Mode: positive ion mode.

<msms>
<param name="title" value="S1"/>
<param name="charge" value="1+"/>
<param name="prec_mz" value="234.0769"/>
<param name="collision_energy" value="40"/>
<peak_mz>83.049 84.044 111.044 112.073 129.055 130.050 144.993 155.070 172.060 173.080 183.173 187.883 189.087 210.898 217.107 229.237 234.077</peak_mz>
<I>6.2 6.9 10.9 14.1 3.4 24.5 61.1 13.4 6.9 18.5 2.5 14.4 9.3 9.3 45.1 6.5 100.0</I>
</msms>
Likely formula C7H17NO4S ([M+Na]+, ion C7H17NNaO4S+). Likely class: Organic sulfonic acids and derivatives. The spectrum may be mixed. Eluted at 5.4 min.
Fragment ions: 234.077 = C7H17NNaO4S+ precursor | 144.993 = C3H6NaO3S+ loss of C4H11NO | 130.050 = C5H8NO3+ | 129.055 = C6H9O3+ | 112.073 = C4H11NNaO+ | 111.044 = C6H7O2+ | 84.044 = C4H6NO+ | 83.049 = C5H7O+
Possible structures for C7H17NO4S [M+Na]+ (probability): 26% C[N+](C)(CCO)CCCS(=O)(=O)[O-] | 74% other

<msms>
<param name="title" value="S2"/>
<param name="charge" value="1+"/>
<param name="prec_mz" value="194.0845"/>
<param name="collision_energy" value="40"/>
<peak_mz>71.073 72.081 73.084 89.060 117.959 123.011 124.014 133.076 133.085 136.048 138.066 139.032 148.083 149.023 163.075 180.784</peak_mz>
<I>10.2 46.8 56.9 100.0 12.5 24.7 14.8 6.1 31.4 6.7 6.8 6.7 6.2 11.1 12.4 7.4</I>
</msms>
Tentative composition C7H16NO3S+. Eluted at 5.3 min.
Fragment ions: 133.085 = C6H13O3+ loss of CH3NS | 123.011 = C3H7O3S+ loss of C4H9N | 89.060 = C4H9O2+ | 72.081 = C4H10N+

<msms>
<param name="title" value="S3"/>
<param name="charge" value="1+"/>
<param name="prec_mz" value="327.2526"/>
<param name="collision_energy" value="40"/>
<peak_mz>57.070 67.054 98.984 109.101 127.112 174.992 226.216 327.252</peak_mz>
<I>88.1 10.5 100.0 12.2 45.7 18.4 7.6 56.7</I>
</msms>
The ion is C19H35O4+. Possibly formed in the source. The spectrum may be mixed. Eluted at 5.4 min.
Fragment ions: 327.252 = C19H35O4+ precursor | 127.112 = C8H15O+ | 109.101 = C8H13+ | 67.054 = C5H7+ | 57.070 = C4H9+

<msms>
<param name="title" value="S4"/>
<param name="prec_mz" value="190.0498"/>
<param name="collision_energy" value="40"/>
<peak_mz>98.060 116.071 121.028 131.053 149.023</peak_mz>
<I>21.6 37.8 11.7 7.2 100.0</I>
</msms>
Tentative composition C10H8NO3+. The spectrum may be mixed. Eluted at 5.4 min.
Fragment ions: 149.023 = C8H5O3+ loss of C2H3N | 121.028 = C7H5O2+ loss of C3H3NO

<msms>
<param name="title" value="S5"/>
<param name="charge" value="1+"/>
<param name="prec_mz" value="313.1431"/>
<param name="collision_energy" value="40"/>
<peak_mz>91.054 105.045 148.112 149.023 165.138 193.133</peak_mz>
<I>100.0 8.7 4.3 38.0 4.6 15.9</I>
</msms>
Fragments with one fitting formula: 105.045 C6H5N2+, 91.054 C7H7+. Often a marker: 91.054 (benzyl or tropylium); isomers are possible. Eluted at 5.3 min.

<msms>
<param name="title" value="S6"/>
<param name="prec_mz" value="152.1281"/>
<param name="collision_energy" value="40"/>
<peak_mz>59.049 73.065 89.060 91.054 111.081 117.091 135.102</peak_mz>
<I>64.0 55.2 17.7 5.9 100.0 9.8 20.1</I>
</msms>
Likely formula C6H14O3 ([M+NH4]+, ion C6H18NO3+). Eluted at 5.3 min.
Fragment ions: 135.102 = C6H15O3+ loss of NH3 | 117.091 = C6H13O2+ loss of H2O + NH3 | 89.060 = C4H9O2+ loss of C2H9NO | 73.065 = C4H9O+ loss of C2H9NO2 | 59.049 = C3H7O+ loss of C3H11NO2
Possible structures for C6H14O3 [M+NH4]+ (probability): 32% 2-(2-Ethoxyethoxy)ethanol, CCOCCOCCO | 3% 3-(3-hydroxypropoxy)propan-1-ol, OCCCOCCCO | 65% other

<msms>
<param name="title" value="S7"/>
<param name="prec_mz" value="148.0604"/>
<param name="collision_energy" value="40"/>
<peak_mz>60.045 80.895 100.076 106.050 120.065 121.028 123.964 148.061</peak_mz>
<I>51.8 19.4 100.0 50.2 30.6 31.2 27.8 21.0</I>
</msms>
Likely formula C5H9NO4 ([M+H]+, ion C5H10NO4+). Eluted at 5.3 min.

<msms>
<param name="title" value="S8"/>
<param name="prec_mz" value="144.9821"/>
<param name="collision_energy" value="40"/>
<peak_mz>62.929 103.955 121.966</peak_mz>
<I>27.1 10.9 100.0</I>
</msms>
Likely inorganic or metal-containing ion. Eluted at 5.3 min.

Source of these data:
Mass spectrometer: Thermo Q Exactive HF-X Orbitrap
This injection: run type: pooled QC; method: data-dependent MS/MS, positive mode; chromatography: HILIC; SeQuant ZIC- pHILIC (150 x 2.1mm,5um); material: Brain
Data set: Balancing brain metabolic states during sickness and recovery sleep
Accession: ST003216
